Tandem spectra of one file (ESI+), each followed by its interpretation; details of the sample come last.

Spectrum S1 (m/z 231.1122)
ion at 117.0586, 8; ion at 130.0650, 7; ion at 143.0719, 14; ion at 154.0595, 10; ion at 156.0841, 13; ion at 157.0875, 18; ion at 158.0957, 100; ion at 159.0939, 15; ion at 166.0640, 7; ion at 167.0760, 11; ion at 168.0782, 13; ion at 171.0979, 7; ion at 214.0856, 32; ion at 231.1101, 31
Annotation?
Neutral losses: NH3 to 214.0856. Fragments: 214.0856 C13H12NO2+, 166.0640 C12H8N+, 158.0957 C11H12N+, 130.0650 C9H8N+. Likely formula C13H14N2O2 ([M+H]+, ion C13H15N2O2+). Elutes at 96 s.
Ranked candidates for C13H14N2O2 [M+H]+: Tetrahydroharman-3-carboxylic acid, CC1NC(C(=O)O)Cc2c1[nH]c1ccccc21 (14%); not listed (86%)

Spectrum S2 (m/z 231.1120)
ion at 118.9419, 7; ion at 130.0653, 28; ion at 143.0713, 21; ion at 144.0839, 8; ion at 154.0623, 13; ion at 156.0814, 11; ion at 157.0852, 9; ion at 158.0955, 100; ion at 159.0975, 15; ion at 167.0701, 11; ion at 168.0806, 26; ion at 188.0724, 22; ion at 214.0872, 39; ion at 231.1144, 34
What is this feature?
[M+H]+ of C13H14N2O2, probably Tetrahydroharman-3-carboxylic acid, CC1NC(C(=O)O)Cc2c1[nH]c1ccccc21. Likely class: Harmala alkaloids. Elutes at 97 s.
Ranked candidates for C13H14N2O2 [M+H]+: Tetrahydroharman-3-carboxylic acid, CC1NC(C(=O)O)Cc2c1[nH]c1ccccc21 (71%); not listed (29%)

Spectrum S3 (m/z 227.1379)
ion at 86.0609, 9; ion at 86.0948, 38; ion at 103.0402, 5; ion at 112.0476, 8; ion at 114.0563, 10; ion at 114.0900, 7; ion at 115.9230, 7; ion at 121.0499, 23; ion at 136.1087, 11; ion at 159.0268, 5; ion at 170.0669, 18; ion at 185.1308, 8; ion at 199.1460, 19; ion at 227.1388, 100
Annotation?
Tentative composition C11H19N2O3+. Elutes at 97 s.

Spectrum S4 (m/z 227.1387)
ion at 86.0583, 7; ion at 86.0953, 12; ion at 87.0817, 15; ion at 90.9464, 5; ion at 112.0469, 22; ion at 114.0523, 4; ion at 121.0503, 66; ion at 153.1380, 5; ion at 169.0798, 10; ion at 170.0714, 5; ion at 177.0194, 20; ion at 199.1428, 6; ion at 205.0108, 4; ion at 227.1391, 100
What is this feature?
The ion is C11H19N2O3+. A better scan would help confirm this. Elutes at 100 s.

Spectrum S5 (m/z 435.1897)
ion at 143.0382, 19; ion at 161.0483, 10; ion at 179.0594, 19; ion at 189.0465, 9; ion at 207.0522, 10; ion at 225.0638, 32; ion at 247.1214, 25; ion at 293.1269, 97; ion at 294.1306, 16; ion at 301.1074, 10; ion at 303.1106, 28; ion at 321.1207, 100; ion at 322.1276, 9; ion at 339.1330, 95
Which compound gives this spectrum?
No confident match or formula. Elutes at 100 s.

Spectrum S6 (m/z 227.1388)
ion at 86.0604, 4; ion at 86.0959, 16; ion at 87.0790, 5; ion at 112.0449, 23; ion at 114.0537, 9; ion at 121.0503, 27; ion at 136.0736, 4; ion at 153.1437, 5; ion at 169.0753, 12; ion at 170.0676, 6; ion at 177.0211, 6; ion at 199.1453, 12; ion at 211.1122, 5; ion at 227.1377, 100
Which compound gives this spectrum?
The ion is C11H19N2O3+. A better scan would help confirm this. Elutes at 100 s.

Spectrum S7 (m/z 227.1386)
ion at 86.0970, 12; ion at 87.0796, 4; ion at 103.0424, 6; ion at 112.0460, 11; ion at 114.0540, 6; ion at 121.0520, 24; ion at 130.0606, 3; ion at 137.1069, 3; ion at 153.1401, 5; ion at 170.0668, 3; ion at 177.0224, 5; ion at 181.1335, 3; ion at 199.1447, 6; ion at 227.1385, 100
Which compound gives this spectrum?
Neutral losses: CH2O2 to 181.1335. Likely formula C11H18N2O3 ([M+H]+, ion C11H19N2O3+). Elutes at 101 s.
Ranked candidates for C11H18N2O3 [M+H]+: cyclo(L-Leu-L-4-Hyp), CC(C)CC1NC(=O)C2CC(O)CN2C1=O (7%); CCC(C)C1NC(=O)C2CC(O)CN2C1=O (5%); CCC(C)C1NC(=O)C2C(O)CCN2C1=O (5%); CC(C)CC1NC(=O)C2C(O)CCN2C1=O (4%); not listed (79%)

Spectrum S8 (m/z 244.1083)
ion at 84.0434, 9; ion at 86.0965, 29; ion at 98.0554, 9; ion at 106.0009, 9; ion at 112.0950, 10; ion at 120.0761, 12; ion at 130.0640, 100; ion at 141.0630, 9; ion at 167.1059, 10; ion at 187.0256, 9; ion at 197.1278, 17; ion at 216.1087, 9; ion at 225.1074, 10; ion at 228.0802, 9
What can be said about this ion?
Fragment formulas: 130.0640 C9H8N+, 84.0434 C4H6NO+. Likely formula C13H13N3O2 ([M+H]+, ion C13H14N3O2+). Elutes at 101 s.

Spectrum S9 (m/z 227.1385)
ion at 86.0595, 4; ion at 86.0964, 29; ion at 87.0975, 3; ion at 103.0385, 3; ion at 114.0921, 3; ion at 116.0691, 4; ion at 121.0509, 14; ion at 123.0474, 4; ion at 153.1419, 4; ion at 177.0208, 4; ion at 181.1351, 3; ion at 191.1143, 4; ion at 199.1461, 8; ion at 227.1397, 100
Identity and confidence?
Peaks explained: 116.0691 C5H10NO2+, 103.0385 C4H7O3+, 86.0964 C5H12N+, 86.0595 C4H8NO+. Likely formula C11H18N2O3 ([M+H]+, ion C11H19N2O3+). Elutes at 102 s.
Ranked candidates for C11H18N2O3 [M+H]+: cyclo(L-Leu-L-4-Hyp), CC(C)CC1NC(=O)C2CC(O)CN2C1=O (17%); 2-(but-3-ynylcarbamoylamino)-4-methylpentanoic acid, C#CCCNC(=O)NC(CC(C)C)C(=O)O (3%); CC(C)CC1N=C(O)C2CCC(O)N2C1=O (3%); not listed (77%)

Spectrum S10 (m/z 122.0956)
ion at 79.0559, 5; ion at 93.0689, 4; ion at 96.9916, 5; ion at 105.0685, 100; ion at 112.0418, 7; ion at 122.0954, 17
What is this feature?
Neutral losses: NH3 to 105.0685. Tentative composition C8H12N+. Elutes at 104 s.

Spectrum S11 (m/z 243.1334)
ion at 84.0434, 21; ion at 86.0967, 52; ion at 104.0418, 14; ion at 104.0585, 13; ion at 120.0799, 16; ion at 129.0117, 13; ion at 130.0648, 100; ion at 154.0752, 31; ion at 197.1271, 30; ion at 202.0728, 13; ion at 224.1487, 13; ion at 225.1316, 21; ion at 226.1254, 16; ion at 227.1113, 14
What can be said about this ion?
Neutral losses: CH2O2 to 197.1271. Tentative composition C11H19N2O4+. Elutes at 104 s.

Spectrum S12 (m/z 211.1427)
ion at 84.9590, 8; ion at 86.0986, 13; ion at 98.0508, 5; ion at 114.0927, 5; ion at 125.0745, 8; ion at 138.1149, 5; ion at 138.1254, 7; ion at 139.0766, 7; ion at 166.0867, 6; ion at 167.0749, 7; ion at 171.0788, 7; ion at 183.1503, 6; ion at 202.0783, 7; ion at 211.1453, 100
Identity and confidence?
The ion is C11H19N2O2+. A better scan would help confirm this. Elutes at 105 s.

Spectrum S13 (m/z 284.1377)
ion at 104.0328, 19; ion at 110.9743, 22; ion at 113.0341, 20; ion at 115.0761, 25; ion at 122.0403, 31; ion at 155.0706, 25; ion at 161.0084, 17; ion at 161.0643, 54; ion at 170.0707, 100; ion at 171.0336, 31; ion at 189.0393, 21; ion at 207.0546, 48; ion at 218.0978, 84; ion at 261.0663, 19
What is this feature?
Low-mass fragments fit 115.0761 C6H11O2+, 104.0328 C3H6NO3+. Elutes at 107 s.

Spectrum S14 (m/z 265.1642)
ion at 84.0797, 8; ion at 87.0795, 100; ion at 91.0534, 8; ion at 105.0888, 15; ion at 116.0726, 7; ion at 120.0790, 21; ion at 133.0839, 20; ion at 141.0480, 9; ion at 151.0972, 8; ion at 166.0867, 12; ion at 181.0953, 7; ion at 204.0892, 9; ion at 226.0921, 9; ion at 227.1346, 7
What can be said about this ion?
Low-mass fragments fit 84.0797 C5H10N+. Formula candidates: C12H25O6+, score 0.08. Elutes at 108 s.

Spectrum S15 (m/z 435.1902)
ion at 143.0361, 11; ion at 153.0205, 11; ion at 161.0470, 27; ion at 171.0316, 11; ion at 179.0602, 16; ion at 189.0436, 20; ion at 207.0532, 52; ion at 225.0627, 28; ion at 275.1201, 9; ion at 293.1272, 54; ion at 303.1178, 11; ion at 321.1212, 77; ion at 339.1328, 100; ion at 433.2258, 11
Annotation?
Formula candidates: C25H27N2O5+, score 0.13. Elutes at 109 s.

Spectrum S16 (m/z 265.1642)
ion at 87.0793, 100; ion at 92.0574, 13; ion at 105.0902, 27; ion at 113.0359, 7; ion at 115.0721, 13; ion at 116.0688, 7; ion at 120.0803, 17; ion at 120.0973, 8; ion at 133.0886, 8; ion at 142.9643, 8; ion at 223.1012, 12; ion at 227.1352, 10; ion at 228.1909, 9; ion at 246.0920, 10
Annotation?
Low-mass fragments fit 120.0803 C8H10N+, 105.0902 C5H13O2+. Commonly read as 120.0803 (phenylalanine immonium), though other structures fit. Elutes at 109 s.

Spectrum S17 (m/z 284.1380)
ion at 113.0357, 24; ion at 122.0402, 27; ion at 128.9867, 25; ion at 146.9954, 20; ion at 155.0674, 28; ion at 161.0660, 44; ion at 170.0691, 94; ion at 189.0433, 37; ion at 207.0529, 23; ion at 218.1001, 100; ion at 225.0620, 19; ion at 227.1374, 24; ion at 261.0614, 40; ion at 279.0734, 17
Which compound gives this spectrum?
Unknown. Elutes at 109 s.

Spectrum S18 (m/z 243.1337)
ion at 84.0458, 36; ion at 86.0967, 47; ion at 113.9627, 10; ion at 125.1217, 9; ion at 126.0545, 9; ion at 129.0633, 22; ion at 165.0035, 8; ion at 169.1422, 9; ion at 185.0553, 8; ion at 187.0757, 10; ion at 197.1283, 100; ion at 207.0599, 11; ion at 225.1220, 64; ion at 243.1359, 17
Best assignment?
Neutral losses: H2O to 225.1220, CH2O2 to 197.1283. Likely formula C11H18N2O4 ([M+H]+, ion C11H19N2O4+). A better scan would help confirm this. Elutes at 110 s.
Ranked candidates for C11H18N2O4 [M+H]+: Pyroglutamylleucine, CC(C)CC(NC(=O)C1CCC(=O)N1)C(=O)O (29%); PyroglutamylIsoleucine, CCC(C)C(NC(=O)C1CCC(=O)N1)C(=O)O (11%); not listed (60%)

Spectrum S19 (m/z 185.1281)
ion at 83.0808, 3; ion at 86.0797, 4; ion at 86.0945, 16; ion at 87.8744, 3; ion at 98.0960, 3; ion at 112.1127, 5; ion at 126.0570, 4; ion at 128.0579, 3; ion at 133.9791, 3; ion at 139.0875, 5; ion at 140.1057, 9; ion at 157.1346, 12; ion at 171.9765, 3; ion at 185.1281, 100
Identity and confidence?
Neutral losses: CH3NO to 140.1057. Likely formula C9H16N2O2 ([M+H]+, ion C9H17N2O2+). Elutes at 112 s.

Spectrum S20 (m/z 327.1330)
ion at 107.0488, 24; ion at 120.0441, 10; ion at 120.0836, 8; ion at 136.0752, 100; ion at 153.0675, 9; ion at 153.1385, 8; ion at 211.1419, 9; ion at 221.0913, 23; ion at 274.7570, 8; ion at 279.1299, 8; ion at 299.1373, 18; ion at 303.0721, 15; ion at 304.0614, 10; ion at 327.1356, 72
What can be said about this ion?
Neutral losses: CO to 299.1373. Likely formula C18H18N2O4 ([M+H]+, ion C18H19N2O4+). Elutes at 114 s.
Ranked candidates for C18H18N2O4 [M+H]+: O=C1NC(Cc2ccc(O)cc2)C(=O)NC1Cc1ccc(O)cc1 (49%); not listed (51%)

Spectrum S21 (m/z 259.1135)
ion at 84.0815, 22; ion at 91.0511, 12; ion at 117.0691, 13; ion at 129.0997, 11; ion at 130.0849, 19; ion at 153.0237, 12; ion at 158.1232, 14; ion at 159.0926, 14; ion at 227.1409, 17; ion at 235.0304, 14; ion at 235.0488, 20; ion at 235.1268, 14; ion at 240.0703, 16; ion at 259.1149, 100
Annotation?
Low-mass fragments fit 117.0691 C9H9+, 84.0815 C5H10N+. Commonly read as 84.0815 (lysine or pipecolate immonium), though other structures fit. Elutes at 115 s.

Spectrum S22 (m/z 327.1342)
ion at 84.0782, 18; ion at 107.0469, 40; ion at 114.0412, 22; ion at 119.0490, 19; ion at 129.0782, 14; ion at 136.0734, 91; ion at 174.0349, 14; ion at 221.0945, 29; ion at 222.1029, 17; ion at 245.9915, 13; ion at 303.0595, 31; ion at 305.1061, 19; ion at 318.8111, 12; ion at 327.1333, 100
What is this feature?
Likely formula C18H18N2O4 ([M+H]+, ion C18H19N2O4+). Elutes at 115 s.
Ranked candidates for C18H18N2O4 [M+H]+: O=C1NC(Cc2ccc(O)cc2)C(=O)NC1Cc1ccc(O)cc1 (49%); not listed (51%)

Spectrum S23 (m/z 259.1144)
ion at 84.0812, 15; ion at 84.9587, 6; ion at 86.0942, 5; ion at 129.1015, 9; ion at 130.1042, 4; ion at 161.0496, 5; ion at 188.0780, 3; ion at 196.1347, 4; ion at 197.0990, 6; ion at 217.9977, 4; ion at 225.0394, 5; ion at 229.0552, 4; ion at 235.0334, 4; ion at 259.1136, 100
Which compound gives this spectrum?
Unknown. Elutes at 116 s.

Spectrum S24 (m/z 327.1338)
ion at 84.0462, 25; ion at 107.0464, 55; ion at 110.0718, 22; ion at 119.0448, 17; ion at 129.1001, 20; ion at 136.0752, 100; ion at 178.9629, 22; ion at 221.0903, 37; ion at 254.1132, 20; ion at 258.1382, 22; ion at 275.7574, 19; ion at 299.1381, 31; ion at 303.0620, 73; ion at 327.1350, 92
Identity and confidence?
Neutral losses: CO to 299.1381. Fragment formulas: 299.1381 C17H19N2O3+, 221.0903 C11H13N2O3+, 136.0752 C8H10NO+, 119.0448 C3H7N2O3+. Tentative composition C18H19N2O4+. Elutes at 116 s.

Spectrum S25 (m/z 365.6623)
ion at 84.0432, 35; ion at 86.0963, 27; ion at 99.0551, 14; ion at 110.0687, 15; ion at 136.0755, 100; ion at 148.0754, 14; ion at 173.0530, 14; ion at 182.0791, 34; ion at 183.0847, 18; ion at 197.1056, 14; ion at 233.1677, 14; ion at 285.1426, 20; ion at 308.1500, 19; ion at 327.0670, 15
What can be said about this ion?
Low-mass fragments fit 99.0551 C4H7N2O+, 86.0963 C5H12N+. Commonly read as 86.0963 (leucine or isoleucine immonium), though other structures fit. Elutes at 119 s.

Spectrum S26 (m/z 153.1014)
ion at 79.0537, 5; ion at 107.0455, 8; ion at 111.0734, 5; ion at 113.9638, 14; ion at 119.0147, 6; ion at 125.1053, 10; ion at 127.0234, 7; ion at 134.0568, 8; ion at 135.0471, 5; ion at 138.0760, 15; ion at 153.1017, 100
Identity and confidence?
Neutral losses: CO to 125.1053. Likely formula C8H12N2O ([M+H]+, ion C8H13N2O+). Elutes at 119 s.

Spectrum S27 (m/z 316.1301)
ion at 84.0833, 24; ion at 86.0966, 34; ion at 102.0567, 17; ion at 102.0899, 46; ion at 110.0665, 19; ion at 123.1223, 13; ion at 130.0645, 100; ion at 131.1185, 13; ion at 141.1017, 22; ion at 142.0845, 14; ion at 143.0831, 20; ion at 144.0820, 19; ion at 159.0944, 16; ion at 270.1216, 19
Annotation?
Tentative composition C16H18N3O4+. A better scan would help confirm this. Elutes at 120 s.

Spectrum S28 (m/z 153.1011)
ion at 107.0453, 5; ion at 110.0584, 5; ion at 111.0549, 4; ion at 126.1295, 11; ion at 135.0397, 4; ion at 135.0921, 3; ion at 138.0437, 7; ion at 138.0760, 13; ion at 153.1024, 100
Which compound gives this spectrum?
Neutral losses: C3H6 to 111.0549. Tentative composition C8H13N2O+. A better scan would help confirm this. Elutes at 120 s.

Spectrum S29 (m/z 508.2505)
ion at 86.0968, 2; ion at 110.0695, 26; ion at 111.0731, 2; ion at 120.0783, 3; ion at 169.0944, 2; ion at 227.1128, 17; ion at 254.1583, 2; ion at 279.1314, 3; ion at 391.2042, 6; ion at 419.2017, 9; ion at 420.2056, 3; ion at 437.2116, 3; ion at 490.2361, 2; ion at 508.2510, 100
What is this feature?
Peaks explained: 490.2361 C22H32N7O6+, 437.2116 C19H29N6O6+, 419.2017 C19H27N6O5+, 86.0968 C5H12N+. Likely formula C22H33N7O7 ([M+H]+, ion C22H34N7O7+). Elutes at 121 s.
Ranked candidates for C22H33N7O7 [M+H]+: CC(C)CC(NC(=O)CNC(=O)C1CCC(=O)N1)C(=O)NC(Cc1cnc[nH]1)C(=O)NC(C)C(=O)O (in silico) (7%); CCC(C)C(NC(=O)CNC(=O)C1CCC(=O)N1)C(=O)NC(Cc1cnc[nH]1)C(=O)NC(C)C(=O)O (in silico) (5%); not listed (88%)

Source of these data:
Source given for the study: Homo sapiens
Mass spectrometer: maXis
Preparation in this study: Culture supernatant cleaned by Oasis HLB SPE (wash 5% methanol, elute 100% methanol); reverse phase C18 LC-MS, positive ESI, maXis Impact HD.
Sample metadata: method: C18 reverse phase, positive ESI, maXis Impact HD; extract: SPE, 100% methanol elution; strain: Propionibacterium acnes HL037PA1; medium: reinforced clostridial medium; setting: anaerobic; material: culture supernatant
Title: HMP cultures full set
Accession: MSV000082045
